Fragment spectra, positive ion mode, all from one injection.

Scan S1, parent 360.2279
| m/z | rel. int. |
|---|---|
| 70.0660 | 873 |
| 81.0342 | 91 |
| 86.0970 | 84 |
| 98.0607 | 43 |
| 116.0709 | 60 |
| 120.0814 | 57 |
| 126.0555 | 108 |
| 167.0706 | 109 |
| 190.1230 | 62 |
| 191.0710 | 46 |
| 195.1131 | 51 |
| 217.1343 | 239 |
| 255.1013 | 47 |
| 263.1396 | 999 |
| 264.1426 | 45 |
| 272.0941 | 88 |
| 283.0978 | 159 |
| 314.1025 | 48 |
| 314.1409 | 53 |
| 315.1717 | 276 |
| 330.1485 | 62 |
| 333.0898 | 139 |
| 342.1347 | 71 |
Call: Likely metal adduct ion. RT 10.2 min.

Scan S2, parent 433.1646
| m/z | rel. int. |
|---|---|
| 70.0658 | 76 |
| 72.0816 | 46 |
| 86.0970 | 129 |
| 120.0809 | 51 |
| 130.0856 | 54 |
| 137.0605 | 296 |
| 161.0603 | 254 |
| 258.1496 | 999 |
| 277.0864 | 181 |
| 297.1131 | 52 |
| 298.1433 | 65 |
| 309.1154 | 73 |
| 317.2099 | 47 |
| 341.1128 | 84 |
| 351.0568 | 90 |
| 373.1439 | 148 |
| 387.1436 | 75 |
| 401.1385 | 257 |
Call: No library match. Formula: undetermined. By mass alone: 137.0605 C8H9O2+, 120.0809 C8H10N+, 86.0970 C5H12N+, 70.0658 C4H8N+. RT 10.1 min.

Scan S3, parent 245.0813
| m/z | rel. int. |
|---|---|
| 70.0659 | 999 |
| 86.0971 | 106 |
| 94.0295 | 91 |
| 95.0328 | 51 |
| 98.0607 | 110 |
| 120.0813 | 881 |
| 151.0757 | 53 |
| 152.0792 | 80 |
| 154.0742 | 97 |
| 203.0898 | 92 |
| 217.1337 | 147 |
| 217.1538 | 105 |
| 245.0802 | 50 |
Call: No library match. Formula: undetermined. By mass alone: 98.0607 C5H8NO+, 94.0295 C5H4NO+, 86.0971 C5H12N+, 70.0659 C4H8N+. RT 10.2 min.

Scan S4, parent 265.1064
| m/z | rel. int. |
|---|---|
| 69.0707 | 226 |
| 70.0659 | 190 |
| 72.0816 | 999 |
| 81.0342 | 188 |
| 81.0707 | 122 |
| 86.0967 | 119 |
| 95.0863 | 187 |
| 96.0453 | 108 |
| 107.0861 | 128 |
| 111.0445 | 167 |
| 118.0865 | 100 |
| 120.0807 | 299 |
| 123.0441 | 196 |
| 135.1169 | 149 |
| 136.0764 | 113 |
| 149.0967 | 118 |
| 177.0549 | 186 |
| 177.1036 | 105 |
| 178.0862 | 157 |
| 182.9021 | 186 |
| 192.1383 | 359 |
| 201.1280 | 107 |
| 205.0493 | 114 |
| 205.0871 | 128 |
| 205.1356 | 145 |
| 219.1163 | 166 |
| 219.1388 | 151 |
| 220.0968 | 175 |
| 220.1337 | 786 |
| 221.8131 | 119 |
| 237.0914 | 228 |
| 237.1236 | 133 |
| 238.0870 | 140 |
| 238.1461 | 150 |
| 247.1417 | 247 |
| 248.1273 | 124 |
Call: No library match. Formula: undetermined. Precursor loses C2H4O2 to 205.0871. By mass alone: 149.0967 C10H13O+, 136.0764 C8H10NO+, 135.1169 C10H15+, 118.0865 C5H12NO2+, 111.0445 C6H7O2+, 107.0861 C8H11+, 96.0453 C5H6NO+, 95.0863 C7H11+, 86.0967 C5H12N+, 81.0707 C6H9+, 81.0342 C5H5O+, 72.0816 C4H10N+, 70.0659 C4H8N+, 69.0707 C5H9+. RT 10.2 min.

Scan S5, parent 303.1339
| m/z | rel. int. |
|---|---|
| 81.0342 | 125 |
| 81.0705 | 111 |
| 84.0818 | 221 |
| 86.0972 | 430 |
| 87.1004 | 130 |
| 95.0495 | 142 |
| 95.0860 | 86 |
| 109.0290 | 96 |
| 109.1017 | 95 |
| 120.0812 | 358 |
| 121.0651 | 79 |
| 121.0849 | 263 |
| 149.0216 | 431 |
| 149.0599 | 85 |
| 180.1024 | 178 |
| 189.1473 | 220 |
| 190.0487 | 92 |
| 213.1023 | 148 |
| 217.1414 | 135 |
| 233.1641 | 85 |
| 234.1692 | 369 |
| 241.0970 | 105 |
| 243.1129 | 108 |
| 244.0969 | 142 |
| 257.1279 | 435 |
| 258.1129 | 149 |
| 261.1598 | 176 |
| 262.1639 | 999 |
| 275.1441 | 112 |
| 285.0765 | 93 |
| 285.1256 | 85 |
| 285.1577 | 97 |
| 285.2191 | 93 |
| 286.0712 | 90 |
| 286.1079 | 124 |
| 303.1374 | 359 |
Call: Composition C16H19N2O4+; not identified further. This scan alone may not settle the call. RT 10.2 min.

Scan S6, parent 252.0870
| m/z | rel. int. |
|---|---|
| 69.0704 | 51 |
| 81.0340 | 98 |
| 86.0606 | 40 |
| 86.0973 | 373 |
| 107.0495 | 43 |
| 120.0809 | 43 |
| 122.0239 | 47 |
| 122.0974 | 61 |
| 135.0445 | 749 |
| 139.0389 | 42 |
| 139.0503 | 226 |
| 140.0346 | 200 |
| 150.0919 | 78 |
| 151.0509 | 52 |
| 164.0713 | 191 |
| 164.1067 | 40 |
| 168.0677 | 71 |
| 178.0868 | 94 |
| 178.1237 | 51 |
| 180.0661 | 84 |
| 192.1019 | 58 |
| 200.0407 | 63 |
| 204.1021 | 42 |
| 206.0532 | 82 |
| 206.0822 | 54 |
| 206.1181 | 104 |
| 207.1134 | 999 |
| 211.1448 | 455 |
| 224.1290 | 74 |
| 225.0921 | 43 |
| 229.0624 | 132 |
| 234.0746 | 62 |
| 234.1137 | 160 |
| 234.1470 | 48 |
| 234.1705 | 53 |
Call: Ion C12H14NO5+, likely [M+H]+ of C12H13NO5; structure open. RT 10.1 min.

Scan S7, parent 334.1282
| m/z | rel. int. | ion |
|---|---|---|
| 70.0657 | 245 | C4H8N+ |
| 81.0340 | 75 | C5H5O+ |
| 86.0970 | 159 | C5H12N+ |
| 95.0494 | 96 | C6H7O+ |
| 108.0451 | 116 | C6H6NO+ |
| 109.0288 | 135 | C6H5O2+ |
| 116.0709 | 103 | C5H10NO2+ |
| 120.0811 | 163 | C8H10N+ |
| 122.0605 | 82 | C7H8NO+ |
| 125.0964 | 70 | C8H13O+ |
| 140.0710 | 75 | C7H10NO2+ |
| 163.0762 | 291 | C10H11O2+ |
| 166.0508 | 92 | C8H8NO3+ |
| 178.0868 | 70 | C10H12NO2+ |
| 181.0502 | 94 | C9H9O4+ |
| 200.1065 | 75 |  |
| 214.0859 | 144 |  |
| 214.1233 | 209 | C14H16NO+ |
| 228.1030 | 113 | C14H14NO2+ |
| 232.0964 | 99 |  |
| 242.1181 | 75 | C15H16NO2+ |
| 244.0990 | 114 |  |
| 246.0792 | 70 |  |
| 246.1124 | 137 |  |
| 256.0968 | 179 |  |
| 260.1262 | 99 |  |
| 270.1138 | 95 | C16H16NO3+ |
| 275.1187 | 90 |  |
| 288.1245 | 549 | C16H18NO4+ |
| 288.1608 | 147 |  |
| 289.0978 | 74 |  |
| 292.1193 | 93 | C15H18NO5+ |
| 316.1910 | 77 |  |
| 316.2284 | 999 |  |
| 317.0918 | 75 |  |
| 334.1267 | 102 | precursor |
Call: Tentative composition C17H20NO6+. RT 10.2 min.

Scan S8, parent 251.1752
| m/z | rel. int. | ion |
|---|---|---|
| 69.0708 | 41 | C5H9+ |
| 70.0661 | 70 | C4H8N+ |
| 81.0344 | 77 | C5H5O+ |
| 81.0706 | 68 | C6H9+ |
| 86.0973 | 74 | C5H12N+ |
| 95.0498 | 55 | C6H7O+ |
| 95.0864 | 65 | C7H11+ |
| 105.0708 | 44 | C8H9+ |
| 109.1017 | 41 | C8H13+ |
| 121.0653 | 44 | C8H9O+ |
| 121.1021 | 48 | C9H13+ |
| 126.0918 | 48 | C7H12NO+ |
| 130.0083 | 60 |  |
| 135.0446 | 249 | C8H7O2+ |
| 135.0809 | 40 | C9H11O+ |
| 136.0767 | 41 | C8H10NO+ |
| 147.1176 | 38 | C11H15+ |
| 149.0606 | 40 | C9H9O2+ |
| 163.0882 | 54 | C9H11N2O+ |
| 164.0715 | 74 | C9H10NO2+ |
| 177.0544 | 113 |  |
| 177.1031 | 58 | C10H13N2O+ |
| 191.1192 | 210 | C11H15N2O+ |
| 205.0507 | 418 |  |
| 205.1006 | 123 |  |
| 205.1347 | 58 | C12H17N2O+ |
| 206.0820 | 43 |  |
| 207.1513 | 49 |  |
| 211.1449 | 128 | C11H19N2O2+ |
| 221.1292 | 54 | C12H17N2O2+ |
| 223.0771 | 53 |  |
| 223.1456 | 52 | C12H19N2O2+ |
| 233.0447 | 84 |  |
| 233.1663 | 442 | C14H21N2O+ |
| 234.1136 | 73 |  |
| 251.1766 | 999 | precursor |
Call: Tentative composition C14H23N2O2+. The call may need more than this one scan. RT 10.2 min.

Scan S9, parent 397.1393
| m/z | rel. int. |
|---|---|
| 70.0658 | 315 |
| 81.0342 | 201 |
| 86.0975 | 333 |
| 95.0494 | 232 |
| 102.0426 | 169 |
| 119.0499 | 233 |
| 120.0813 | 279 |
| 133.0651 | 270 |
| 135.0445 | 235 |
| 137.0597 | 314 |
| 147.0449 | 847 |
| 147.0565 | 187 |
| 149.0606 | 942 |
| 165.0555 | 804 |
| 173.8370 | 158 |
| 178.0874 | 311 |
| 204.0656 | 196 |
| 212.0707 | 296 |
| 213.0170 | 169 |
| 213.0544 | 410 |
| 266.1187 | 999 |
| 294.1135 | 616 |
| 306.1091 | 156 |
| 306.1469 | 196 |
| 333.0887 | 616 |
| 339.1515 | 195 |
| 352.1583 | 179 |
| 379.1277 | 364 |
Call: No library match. Formula: undetermined. By mass alone: 120.0813 C8H10N+, 95.0494 C6H7O+, 81.0342 C5H5O+, 70.0658 C4H8N+. RT 10.1 min.

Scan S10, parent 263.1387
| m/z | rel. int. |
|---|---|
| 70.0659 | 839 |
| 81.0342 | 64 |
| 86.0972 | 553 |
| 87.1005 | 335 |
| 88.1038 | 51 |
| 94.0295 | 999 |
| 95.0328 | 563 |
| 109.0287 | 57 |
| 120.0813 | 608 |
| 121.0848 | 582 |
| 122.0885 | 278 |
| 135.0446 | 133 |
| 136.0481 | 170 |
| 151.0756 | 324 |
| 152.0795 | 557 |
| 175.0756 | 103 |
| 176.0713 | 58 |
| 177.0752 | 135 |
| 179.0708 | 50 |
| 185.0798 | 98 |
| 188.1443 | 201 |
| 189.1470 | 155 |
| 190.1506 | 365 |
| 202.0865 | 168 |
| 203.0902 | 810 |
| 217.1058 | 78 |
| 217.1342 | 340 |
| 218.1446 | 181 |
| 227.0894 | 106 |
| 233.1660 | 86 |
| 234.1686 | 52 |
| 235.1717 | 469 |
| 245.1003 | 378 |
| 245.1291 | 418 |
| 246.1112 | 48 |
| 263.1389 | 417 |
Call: Composition C14H19N2O3+; not identified further. RT 10.2 min.

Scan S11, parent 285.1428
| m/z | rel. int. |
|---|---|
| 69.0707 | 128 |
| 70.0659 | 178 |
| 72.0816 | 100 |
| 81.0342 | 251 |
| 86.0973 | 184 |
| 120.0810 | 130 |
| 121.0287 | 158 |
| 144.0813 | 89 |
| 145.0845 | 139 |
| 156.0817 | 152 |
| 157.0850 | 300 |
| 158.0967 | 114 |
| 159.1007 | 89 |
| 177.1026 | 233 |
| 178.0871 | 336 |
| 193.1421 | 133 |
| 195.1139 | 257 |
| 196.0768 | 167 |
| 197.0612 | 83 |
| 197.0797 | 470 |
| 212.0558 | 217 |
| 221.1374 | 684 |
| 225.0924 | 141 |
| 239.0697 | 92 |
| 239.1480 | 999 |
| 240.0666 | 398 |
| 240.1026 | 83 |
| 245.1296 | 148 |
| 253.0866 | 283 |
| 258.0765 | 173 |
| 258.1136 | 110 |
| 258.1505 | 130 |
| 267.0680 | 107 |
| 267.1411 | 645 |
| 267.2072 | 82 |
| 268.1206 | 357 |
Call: Tentative composition C16H18N3O2+. The selected precursor is its M+1 isotope peak. RT 10.2 min.

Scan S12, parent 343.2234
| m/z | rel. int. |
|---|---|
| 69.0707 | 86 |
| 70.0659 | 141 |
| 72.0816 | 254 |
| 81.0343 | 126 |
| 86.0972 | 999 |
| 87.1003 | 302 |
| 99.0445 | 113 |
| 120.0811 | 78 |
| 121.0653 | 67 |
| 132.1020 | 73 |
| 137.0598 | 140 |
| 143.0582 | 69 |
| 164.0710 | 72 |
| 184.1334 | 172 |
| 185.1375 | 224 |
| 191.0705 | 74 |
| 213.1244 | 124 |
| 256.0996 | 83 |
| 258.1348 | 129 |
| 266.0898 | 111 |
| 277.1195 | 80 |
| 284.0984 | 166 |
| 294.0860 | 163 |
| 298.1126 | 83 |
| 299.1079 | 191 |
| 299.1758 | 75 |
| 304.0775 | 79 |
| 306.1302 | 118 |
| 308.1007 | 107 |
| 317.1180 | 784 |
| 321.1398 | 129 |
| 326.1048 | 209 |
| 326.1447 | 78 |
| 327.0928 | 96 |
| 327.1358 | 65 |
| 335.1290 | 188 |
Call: Tentative composition C17H31N2O5+. This scan alone may not settle the call. Some main peaks are unassigned, so the spectrum may be mixed. RT 10.1 min.

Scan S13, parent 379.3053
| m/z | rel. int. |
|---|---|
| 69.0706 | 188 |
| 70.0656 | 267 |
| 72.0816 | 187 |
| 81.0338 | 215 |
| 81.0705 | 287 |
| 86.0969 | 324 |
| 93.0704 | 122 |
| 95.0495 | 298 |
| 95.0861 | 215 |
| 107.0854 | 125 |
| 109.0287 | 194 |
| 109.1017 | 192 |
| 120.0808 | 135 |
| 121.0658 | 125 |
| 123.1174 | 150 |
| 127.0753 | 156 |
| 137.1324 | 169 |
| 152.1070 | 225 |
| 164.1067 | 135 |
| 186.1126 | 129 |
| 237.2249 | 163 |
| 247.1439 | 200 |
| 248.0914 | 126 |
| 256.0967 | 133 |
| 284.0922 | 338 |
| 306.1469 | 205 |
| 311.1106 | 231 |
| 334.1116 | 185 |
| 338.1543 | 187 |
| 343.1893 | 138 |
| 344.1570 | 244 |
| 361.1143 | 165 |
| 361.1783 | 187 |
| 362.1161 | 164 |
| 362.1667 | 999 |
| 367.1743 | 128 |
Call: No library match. Formula: undetermined. By mass alone: 123.1174 C9H15+, 121.0658 C8H9O+, 120.0808 C8H10N+, 109.1017 C8H13+, 109.0287 C6H5O2+, 107.0854 C8H11+, 95.0861 C7H11+, 95.0495 C6H7O+, 93.0704 C7H9+, 86.0969 C5H12N+, 81.0705 C6H9+, 81.0338 C5H5O+, 72.0816 C4H10N+, 70.0656 C4H8N+, 69.0706 C5H9+. RT 10.1 min.

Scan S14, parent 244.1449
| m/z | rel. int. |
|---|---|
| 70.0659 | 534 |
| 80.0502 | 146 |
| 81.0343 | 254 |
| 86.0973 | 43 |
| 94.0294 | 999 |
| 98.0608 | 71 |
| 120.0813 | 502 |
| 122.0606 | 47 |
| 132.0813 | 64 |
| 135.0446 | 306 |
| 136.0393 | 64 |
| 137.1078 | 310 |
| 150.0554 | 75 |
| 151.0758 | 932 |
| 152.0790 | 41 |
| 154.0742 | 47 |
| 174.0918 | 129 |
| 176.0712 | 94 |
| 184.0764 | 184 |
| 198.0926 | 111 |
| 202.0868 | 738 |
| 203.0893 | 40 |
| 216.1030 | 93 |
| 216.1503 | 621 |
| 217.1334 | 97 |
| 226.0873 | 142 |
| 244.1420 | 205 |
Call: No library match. Formula: undetermined. Precursor loses CO to 216.1503. By mass alone: 137.1078 C8H13N2+, 132.0813 C9H10N+, 120.0813 C8H10N+, 98.0608 C5H8NO+, 94.0294 C5H4NO+, 81.0343 C5H5O+, 80.0502 C5H6N+, 70.0659 C4H8N+. RT 10.2 min.

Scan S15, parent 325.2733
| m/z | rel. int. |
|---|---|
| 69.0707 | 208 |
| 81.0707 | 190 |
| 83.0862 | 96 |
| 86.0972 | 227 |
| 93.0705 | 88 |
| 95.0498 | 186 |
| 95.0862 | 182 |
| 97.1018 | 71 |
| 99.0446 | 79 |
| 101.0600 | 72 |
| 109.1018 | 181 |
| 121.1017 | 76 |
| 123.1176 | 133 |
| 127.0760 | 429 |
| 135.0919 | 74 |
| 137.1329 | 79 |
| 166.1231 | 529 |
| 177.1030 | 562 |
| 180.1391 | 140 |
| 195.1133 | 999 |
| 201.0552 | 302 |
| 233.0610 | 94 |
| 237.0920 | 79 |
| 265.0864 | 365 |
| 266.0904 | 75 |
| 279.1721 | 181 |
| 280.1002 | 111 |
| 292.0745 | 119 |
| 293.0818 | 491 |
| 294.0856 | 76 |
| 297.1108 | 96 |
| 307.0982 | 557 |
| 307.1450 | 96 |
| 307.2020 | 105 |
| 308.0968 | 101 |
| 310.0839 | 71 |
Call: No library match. Formula: undetermined. By mass alone: 137.1329 C10H17+, 127.0760 C7H11O2+, 123.1176 C9H15+, 121.1017 C9H13+, 109.1018 C8H13+, 101.0600 C5H9O2+, 99.0446 C5H7O2+, 97.1018 C7H13+, 95.0862 C7H11+, 95.0498 C6H7O+, 93.0705 C7H9+, 86.0972 C5H12N+, 83.0862 C6H11+, 81.0707 C6H9+, 69.0707 C5H9+. RT 10.1 min.

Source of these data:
Source given for the study: cereal vinegar sediment (food)
MS platform: Q Exactive HF-X
Study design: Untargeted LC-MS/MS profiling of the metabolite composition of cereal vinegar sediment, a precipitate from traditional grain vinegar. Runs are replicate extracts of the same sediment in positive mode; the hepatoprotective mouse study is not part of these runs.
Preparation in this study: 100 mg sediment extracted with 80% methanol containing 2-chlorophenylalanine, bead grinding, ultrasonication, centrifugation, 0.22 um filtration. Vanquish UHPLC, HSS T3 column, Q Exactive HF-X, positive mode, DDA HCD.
Extract: 80% methanol
Material: cereal vinegar sediment
Method: positive mode, HSS T3, Q Exactive HF-X
Dataset: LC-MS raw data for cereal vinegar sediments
Tags: cereal vinegar sediment, LC-MS
Accession: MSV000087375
